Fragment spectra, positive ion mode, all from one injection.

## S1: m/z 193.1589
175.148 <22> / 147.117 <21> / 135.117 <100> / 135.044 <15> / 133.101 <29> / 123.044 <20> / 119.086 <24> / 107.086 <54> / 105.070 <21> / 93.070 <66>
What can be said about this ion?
Likely formula C13H20O ([M+H]+, ion C13H21O+). (p = 0.79). tR 4.3 min.
Peaks: 175.148 C13H19+; 147.117 C11H15+; 135.117 C10H15+; 133.101 C10H13+; 119.086 C9H11+; 107.086 C8H11+; 105.070 C8H9+; 93.070 C7H9+
Candidates for C13H20O [M+H]+, with the chance of each: 10% Ionone, CC(=O)C=CC1C(C)=CCCC1(C)C; 5% 1-(3-methyl-6-prop-1-en-2-ylcyclohex-2-en-1-yl)propan-2-one, C=C(C)C1CCC(C)=CC1CC(C)=O; 4% pseudoionone, CC(=O)C=CC=C(C)CCC=C(C)C; 81% none of these

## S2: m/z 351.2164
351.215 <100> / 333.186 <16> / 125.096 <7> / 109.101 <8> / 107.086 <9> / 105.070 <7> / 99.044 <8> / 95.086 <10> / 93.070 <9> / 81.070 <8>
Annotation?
Tentative composition C20H31O5+. (p = 0.75). tR 4.2 min.
Peaks: 351.215 C20H31O5+ (precursor); 109.101 C8H13+; 107.086 C8H11+; 105.070 C8H9+; 99.044 C5H7O2+; 95.086 C7H11+; 93.070 C7H9+; 81.070 C6H9+

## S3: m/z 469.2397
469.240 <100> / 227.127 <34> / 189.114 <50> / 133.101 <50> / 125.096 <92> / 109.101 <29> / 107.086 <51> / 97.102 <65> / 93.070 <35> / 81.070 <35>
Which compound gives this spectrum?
Likely formula C22H38O9 ([M+Na]+, ion C22H38NaO9+). A better scan would help confirm this. (p = 0.81). tR 4.2 min.
Peaks: 469.240 C22H38NaO9+ (precursor); 227.127 C12H19O4+; 133.101 C10H13+; 109.101 C8H13+; 107.086 C8H11+; 97.102 C7H13+; 93.070 C7H9+; 81.070 C6H9+

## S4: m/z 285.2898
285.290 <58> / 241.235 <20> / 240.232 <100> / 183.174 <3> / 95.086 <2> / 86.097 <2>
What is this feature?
[M+H]+ of C17H36N2O; probably N-[3-(Dimethylamino)propyl]dodecanamide, CCCCCCCCCCCC(=O)NCCCN(C)C or a near isomer. Class: Fatty Acyls. (p = 0.90). tR 4.4 min.
Peaks: 285.290 C17H37N2O+ (precursor); 240.232 C15H30NO+
Candidates for C17H36N2O [M+H]+, with the chance of each: 90% N-[3-(Dimethylamino)propyl]dodecanamide, CCCCCCCCCCCC(=O)NCCCN(C)C; 10% none of these

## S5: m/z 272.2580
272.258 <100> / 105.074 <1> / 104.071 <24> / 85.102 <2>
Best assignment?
[M+H]+ of C16H33NO2; probably 2-(Dodecyldimethylammonio)acetate, CCCCCCCCCCCC[N+](C)(C)CC(=O)[O-] or a near isomer. Class: Carboxylic acids and derivatives. (p = 0.79). tR 4.5 min.
Peaks: 272.258 C16H34NO2+ (precursor); 104.071 C4H10NO2+; 85.102 C6H13+
Candidates for C16H33NO2 [M+H]+, with the chance of each: 79% 2-(Dodecyldimethylammonio)acetate, CCCCCCCCCCCC[N+](C)(C)CC(=O)[O-]; 21% none of these

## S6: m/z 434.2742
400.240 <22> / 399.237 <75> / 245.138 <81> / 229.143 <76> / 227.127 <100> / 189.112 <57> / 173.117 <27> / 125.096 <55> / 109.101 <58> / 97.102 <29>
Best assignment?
Likely formula C21H36O8 ([M+NH4]+, ion C21H40NO8+). (p = 0.99). tR 4.3 min.
Peaks: 399.237 C21H35O7+; 245.138 C12H21O5+; 229.143 C12H21O4+; 227.127 C12H19O4+; 189.112 C9H17O4+; 173.117 C9H17O3+; 109.101 C8H13+; 97.102 C7H13+

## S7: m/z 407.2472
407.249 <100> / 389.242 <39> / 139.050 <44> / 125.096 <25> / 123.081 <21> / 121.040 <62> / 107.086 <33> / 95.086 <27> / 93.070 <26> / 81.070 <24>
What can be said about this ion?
By mass alone: 139.050 C6H7N2O2+, 107.086 C8H11+, 95.086 C7H11+, 93.070 C7H9+, 81.070 C6H9+. Formula: undetermined. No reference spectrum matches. tR 4.3 min.

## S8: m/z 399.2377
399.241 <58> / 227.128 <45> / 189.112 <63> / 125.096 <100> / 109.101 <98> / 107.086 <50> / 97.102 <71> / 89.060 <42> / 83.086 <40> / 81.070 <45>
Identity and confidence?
Tentative formulas, best first: C21H35O7+, score 0.81. If C21H35O7+: peaks explained: 227.128 C12H19O4+, 189.112 C9H17O4+, 109.101 C8H13+, 107.086 C8H11+, 97.102 C7H13+, 89.060 C4H9O2+, 83.086 C6H11+, 81.070 C6H9+. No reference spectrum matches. tR 4.5 min.

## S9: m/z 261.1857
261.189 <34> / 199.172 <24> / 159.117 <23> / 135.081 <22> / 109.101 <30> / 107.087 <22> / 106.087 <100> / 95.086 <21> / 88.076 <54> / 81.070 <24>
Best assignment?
Tentative composition C17H25O2+. (p = 0.78). tR 4.2 min.
Peaks: 159.117 C12H15+; 109.101 C8H13+; 95.086 C7H11+; 81.070 C6H9+

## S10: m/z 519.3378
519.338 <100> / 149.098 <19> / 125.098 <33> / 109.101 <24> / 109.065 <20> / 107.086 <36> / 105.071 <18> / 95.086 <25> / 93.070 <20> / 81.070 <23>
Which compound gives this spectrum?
By mass alone: 109.101 C8H13+, 109.065 C7H9O+, 107.086 C8H11+, 95.086 C7H11+, 93.070 C7H9+, 81.070 C6H9+. Formula: undetermined. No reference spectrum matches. tR 4.5 min.

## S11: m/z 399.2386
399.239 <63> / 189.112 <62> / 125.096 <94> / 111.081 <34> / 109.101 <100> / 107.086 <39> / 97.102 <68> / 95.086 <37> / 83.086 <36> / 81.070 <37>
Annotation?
Likely formula C21H34O7 ([M+H]+, ion C21H35O7+). (p = 0.70). tR 4.2 min.
Peaks: 399.239 C21H35O7+ (precursor); 189.112 C9H17O4+; 111.081 C7H11O+; 109.101 C8H13+; 107.086 C8H11+; 97.102 C7H13+; 95.086 C7H11+; 83.086 C6H11+; 81.070 C6H9+

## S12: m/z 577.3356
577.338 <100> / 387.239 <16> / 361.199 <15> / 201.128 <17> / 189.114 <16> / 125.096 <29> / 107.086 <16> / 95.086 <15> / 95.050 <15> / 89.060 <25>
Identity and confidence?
By mass alone: 107.086 C8H11+, 95.086 C7H11+, 95.050 C6H7O+, 89.060 C4H9O2+. Formula: undetermined. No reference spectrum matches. tR 4.2 min.

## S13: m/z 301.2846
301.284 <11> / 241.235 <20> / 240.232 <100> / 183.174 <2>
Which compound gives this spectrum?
[M+H]+ of C17H36N2O2; probably lauramidopropyl dimethylamine oxide, CCCCCCCCCCCC(=O)NCCC[N+](C)(C)[O-] or a near isomer. Class: Fatty Acyls. (p = 0.76). tR 4.4 min.
Peaks: 301.284 C17H37N2O2+ (precursor); 240.232 C15H30NO+
Candidates for C17H36N2O2 [M+H]+, with the chance of each: 76% lauramidopropyl dimethylamine oxide, CCCCCCCCCCCC(=O)NCCC[N+](C)(C)[O-]; 24% none of these

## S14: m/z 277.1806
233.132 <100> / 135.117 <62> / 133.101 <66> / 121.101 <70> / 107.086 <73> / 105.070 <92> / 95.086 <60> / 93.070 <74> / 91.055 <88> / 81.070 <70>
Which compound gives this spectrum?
Composition C17H25O3+; not identified further. (p = 1.00). tR 4.2 min.
Peaks: 135.117 C10H15+; 133.101 C10H13+; 107.086 C8H11+; 105.070 C8H9+; 95.086 C7H11+; 93.070 C7H9+; 91.055 C7H7+; 81.070 C6H9+

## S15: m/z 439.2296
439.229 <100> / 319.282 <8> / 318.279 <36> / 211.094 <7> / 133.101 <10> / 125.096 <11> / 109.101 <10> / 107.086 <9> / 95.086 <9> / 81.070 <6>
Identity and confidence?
Likely formula C21H36O8 ([M+Na]+, ion C21H36NaO8+). A better scan would help confirm this. (p = 0.90). tR 4.4 min.
Peaks: 439.229 C21H36NaO8+ (precursor); 211.094 C9H16NaO4+; 133.101 C10H13+; 109.101 C8H13+; 107.086 C8H11+; 95.086 C7H11+; 81.070 C6H9+

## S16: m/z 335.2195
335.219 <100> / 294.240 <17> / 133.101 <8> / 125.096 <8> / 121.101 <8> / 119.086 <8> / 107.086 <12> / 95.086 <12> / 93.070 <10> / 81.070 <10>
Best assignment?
Composition C18H32NaO4+; not identified further. (p = 0.93). tR 4.6 min.
Peaks: 335.219 C18H32NaO4+ (precursor); 133.101 C10H13+; 119.086 C9H11+; 107.086 C8H11+; 95.086 C7H11+; 93.070 C7H9+; 81.070 C6H9+

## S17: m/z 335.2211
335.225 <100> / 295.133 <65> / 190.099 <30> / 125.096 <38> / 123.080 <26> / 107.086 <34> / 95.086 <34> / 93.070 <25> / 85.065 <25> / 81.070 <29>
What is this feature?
By mass alone: 107.086 C8H11+, 95.086 C7H11+, 93.070 C7H9+, 85.065 C5H9O+, 81.070 C6H9+. Formula: undetermined. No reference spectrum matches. tR 4.5 min.

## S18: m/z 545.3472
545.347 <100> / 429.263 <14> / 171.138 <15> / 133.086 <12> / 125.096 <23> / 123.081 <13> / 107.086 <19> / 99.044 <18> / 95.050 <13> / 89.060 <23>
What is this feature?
Tentative composition C30H50NaO7+. Another ion of the same compound would help confirm this. (p = 0.71). tR 4.2 min.
Peaks: 545.347 C30H50NaO7+ (precursor); 429.263 C24H38NaO5+; 171.138 C10H19O2+; 107.086 C8H11+; 99.044 C5H7O2+; 95.050 C6H7O+

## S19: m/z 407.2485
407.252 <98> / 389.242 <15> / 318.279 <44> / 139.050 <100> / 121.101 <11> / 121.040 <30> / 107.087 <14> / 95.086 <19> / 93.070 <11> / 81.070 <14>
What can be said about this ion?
By mass alone: 139.050 C6H7N2O2+, 95.086 C7H11+, 93.070 C7H9+, 81.070 C6H9+. Formula: undetermined. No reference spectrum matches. tR 4.4 min.

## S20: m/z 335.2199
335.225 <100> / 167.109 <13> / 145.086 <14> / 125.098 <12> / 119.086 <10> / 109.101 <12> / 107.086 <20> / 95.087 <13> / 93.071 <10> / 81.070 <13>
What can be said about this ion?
By mass alone: 119.086 C9H11+, 109.101 C8H13+, 107.086 C8H11+, 81.070 C6H9+. Formula: undetermined. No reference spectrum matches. tR 4.4 min.

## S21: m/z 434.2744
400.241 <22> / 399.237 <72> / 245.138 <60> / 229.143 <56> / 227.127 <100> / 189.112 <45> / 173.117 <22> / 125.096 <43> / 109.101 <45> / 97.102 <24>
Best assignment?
Likely formula C21H36O8 ([M+NH4]+, ion C21H40NO8+). (p = 0.99). tR 4.4 min.
Peaks: 399.237 C21H35O7+; 245.138 C12H21O5+; 229.143 C12H21O4+; 227.127 C12H19O4+; 189.112 C9H17O4+; 173.117 C9H17O3+; 109.101 C8H13+; 97.102 C7H13+

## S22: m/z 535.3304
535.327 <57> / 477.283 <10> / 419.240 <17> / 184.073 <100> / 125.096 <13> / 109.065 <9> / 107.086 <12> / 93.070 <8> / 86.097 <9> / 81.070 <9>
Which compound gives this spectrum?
By mass alone: 109.065 C7H9O+, 107.086 C8H11+, 93.070 C7H9+, 86.097 C5H12N+, 81.070 C6H9+. Tentative formulas, best first: C28H47N4O4S+, score 0.09. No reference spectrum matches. tR 4.3 min.

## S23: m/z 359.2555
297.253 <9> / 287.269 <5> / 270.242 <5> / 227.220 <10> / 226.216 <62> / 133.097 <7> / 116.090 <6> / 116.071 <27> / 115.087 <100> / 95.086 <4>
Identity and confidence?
By mass alone: 133.097 C5H13N2O2+, 116.071 C5H10NO2+, 115.087 C5H11N2O+. Tentative formulas, best first: C18H35N2O5+, score 0.09. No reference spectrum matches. tR 4.5 min.

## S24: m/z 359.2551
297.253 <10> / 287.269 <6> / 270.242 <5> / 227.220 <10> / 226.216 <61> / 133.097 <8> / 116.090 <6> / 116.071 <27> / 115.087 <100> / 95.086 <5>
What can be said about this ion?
By mass alone: 133.097 C5H13N2O2+, 116.071 C5H10NO2+, 115.087 C5H11N2O+. Tentative formulas, best first: C18H35N2O5+, score 0.10. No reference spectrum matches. tR 4.4 min.

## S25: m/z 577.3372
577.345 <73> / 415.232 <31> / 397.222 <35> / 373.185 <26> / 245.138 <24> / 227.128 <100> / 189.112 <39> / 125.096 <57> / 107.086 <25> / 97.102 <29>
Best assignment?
By mass alone: 107.086 C8H11+, 97.102 C7H13+. Formula: undetermined. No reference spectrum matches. tR 4.5 min.

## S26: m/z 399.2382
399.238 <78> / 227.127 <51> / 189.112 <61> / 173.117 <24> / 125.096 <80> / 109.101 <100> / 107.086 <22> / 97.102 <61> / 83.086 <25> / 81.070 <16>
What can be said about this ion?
Likely formula C21H34O7 ([M+H]+, ion C21H35O7+). (p = 0.72). tR 4.4 min.
Peaks: 399.238 C21H35O7+ (precursor); 227.127 C12H19O4+; 189.112 C9H17O4+; 173.117 C9H17O3+; 109.101 C8H13+; 107.086 C8H11+; 97.102 C7H13+; 83.086 C6H11+; 81.070 C6H9+

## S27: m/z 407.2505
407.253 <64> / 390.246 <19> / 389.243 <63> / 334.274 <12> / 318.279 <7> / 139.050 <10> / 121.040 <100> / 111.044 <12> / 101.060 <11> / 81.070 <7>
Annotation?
By mass alone: 139.050 C6H7N2O2+, 111.044 C6H7O2+, 101.060 C5H9O2+, 81.070 C6H9+. Formula: undetermined. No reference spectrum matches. tR 4.6 min.

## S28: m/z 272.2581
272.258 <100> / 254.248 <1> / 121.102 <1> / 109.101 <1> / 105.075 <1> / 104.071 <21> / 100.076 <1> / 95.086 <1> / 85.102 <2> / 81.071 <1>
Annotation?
[M+H]+ of C16H33NO2; probably 2-(Dodecyldimethylammonio)acetate, CCCCCCCCCCCC[N+](C)(C)CC(=O)[O-] or a near isomer. Class: Carboxylic acids and derivatives. (p = 0.77). tR 4.6 min.
Peaks: 272.258 C16H34NO2+ (precursor); 254.248 C16H32NO+; 104.071 C4H10NO2+; 95.086 C7H11+; 85.102 C6H13+; 81.071 C6H9+
Candidates for C16H33NO2 [M+H]+, with the chance of each: 77% 2-(Dodecyldimethylammonio)acetate, CCCCCCCCCCCC[N+](C)(C)CC(=O)[O-]; 23% none of these

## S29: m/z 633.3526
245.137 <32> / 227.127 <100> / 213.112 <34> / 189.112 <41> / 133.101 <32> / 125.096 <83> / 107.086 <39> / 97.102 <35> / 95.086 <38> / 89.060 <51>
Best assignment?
Tentative composition C28H54N2NaO12+. Another ion of the same compound would help confirm this. (p = 0.63). tR 4.6 min.
Peaks: 245.137 C12H21O5+; 227.127 C12H19O4+; 213.112 C11H17O4+; 189.112 C9H17O4+; 133.101 C10H13+; 107.086 C8H11+; 97.102 C7H13+; 95.086 C7H11+; 89.060 C4H9O2+

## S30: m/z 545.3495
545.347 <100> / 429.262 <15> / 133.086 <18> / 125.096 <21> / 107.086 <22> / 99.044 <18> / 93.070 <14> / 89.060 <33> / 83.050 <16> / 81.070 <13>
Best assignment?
By mass alone: 133.086 C6H13O3+, 107.086 C8H11+, 99.044 C5H7O2+, 93.070 C7H9+, 89.060 C4H9O2+, 83.050 C5H7O+, 81.070 C6H9+. Tentative formulas, best first: C32H49O7+, score 0.25. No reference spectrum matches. tR 4.1 min.

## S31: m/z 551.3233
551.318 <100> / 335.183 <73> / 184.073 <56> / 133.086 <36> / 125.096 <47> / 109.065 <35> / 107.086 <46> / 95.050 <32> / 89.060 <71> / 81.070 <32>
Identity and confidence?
By mass alone: 109.065 C7H9O+, 107.086 C8H11+, 95.050 C6H7O+, 89.060 C4H9O2+, 81.070 C6H9+. Formula: undetermined. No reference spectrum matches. tR 4.2 min.

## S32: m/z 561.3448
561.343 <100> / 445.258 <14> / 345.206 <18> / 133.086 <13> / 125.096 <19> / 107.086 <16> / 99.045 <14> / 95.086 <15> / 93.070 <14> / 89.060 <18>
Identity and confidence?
Tentative composition C32H49O8+. Another ion of the same compound would help confirm this. (p = 0.69). tR 4.3 min.
Peaks: 561.343 C32H49O8+ (precursor); 445.258 C26H37O6+; 345.206 C21H29O4+; 107.086 C8H11+; 99.045 C5H7O2+; 95.086 C7H11+; 93.070 C7H9+

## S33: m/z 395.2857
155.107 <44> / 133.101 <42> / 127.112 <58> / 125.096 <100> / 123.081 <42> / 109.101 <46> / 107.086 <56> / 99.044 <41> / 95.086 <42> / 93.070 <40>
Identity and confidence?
By mass alone: 133.101 C10H13+, 127.112 C8H15O+, 109.101 C8H13+, 107.086 C8H11+, 99.044 C5H7O2+, 95.086 C7H11+, 93.070 C7H9+. Formula: undetermined. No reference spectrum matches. tR 4.2 min.

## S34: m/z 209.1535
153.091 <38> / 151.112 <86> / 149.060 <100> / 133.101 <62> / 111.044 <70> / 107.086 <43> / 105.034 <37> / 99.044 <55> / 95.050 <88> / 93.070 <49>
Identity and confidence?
Composition C13H21O2+; not identified further. (p = 1.00). tR 4.2 min.
Peaks: 153.091 C9H13O2+; 151.112 C10H15O+; 133.101 C10H13+; 111.044 C6H7O2+; 107.086 C8H11+; 105.034 C7H5O+; 99.044 C5H7O2+; 95.050 C6H7O+; 93.070 C7H9+

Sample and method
Listed for the study as a whole: Homo sapiens, environmental samples
MS platform: Orbitrap (Q-Exactive)
Study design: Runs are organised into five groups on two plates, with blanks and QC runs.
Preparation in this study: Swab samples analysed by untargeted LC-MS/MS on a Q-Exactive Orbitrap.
Run details: material: swab
